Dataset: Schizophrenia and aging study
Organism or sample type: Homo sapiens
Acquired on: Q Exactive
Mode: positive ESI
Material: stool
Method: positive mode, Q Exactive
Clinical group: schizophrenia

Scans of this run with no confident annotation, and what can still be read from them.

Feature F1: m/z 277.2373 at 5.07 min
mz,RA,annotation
57.0704,135,C4H9+
64.9779,135,
71.0859,178,C5H11+
80.9480,999,
81.0701,139,C6H9+
85.1013,151,C6H13+
89.0597,586,
90.9768,198,
149.0235,145,
151.0969,225,C6H15O4+
Result: Composition C15H33O4+; not identified further. Likely class: Organooxygen compounds.

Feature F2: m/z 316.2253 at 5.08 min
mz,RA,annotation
60.0448,631,C2H6NO+
69.0701,228,C5H9+
81.0699,247,C6H9+
83.0856,260,C6H11+
86.0965,464,C5H12N+
95.0855,259,C7H11+
109.1013,174,C8H13+
135.0442,480,C8H7O2+
298.3102,535,
316.2244,999,C18H31NNaO2+ (precursor)
Result: Tentative composition C18H31NNaO2+. Another ion of the same compound would help confirm this.

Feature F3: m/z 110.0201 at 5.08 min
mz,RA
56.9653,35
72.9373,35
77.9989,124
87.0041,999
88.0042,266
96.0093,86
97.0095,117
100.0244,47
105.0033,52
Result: Reads as magnesium adduct ion (MgC2H4N3O+).

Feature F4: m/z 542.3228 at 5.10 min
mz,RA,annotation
86.0964,167,C5H12N+
104.1070,999,C5H14NO+
105.1103,56,
146.9820,162,C2H5NaO4P+
199.1696,35,
316.8921,35,
432.5137,31,
477.8625,32,
483.2477,166,C23H41NaO7P+
495.9628,35,
Result: Likely formula C26H50NO7P ([M+Na]+, ion C26H50NNaO7P+).

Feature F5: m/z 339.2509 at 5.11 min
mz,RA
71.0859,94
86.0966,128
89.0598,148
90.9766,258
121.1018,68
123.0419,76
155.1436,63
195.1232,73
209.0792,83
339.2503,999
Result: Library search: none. No formula scored well. Small ions: 155.1436 C10H19O+, 89.0598 C4H9O2+, 86.0966 C5H12N+, 71.0859 C5H11+. Possible markers: 89.0598 (polyethylene glycol unit), 86.0966 (leucine or isoleucine immonium).

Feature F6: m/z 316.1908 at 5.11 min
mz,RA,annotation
60.0448,255,C2H6NO+
69.0702,243,C5H9+
81.0701,161,C6H9+
86.0965,999,C5H12N+ (piece *N1CCCCC1)
95.0855,196,C7H11+
112.0758,224,C6H10NO+ (piece *C(=O)N1CCCCC1)
135.0442,951,C8H7O2+
213.0916,157,C14H13O2+
298.3101,253,
316.1907,705,C19H26NO3+ (precursor)
Result: [M+H]+ of C19H25NO3, probably piperettine, O=C(CCCCC=Cc1ccc2c(c1)OCO2)N1CCCCC1. Likely class: Benzodioxoles.
Structure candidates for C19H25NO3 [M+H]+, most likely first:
  piperettine, O=C(CCCCC=Cc1ccc2c(c1)OCO2)N1CCCCC1: 74%
  none of these: 26%

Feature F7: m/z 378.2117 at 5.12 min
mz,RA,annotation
85.0649,82,C5H9O+
90.9765,112,
97.0647,83,C6H9O+
99.0440,59,C5H7O2+
107.9669,80,
119.0493,999,C8H7O+
120.0528,68,
151.0966,73,C6H15O4+
158.9639,82,
221.1171,104,
Result: Tentative composition C17H32NO8+. This scan alone may not settle the call.

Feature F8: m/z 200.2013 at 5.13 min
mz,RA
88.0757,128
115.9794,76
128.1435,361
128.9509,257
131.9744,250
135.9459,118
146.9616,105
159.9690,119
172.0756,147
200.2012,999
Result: Tentative composition C12H26NO+.
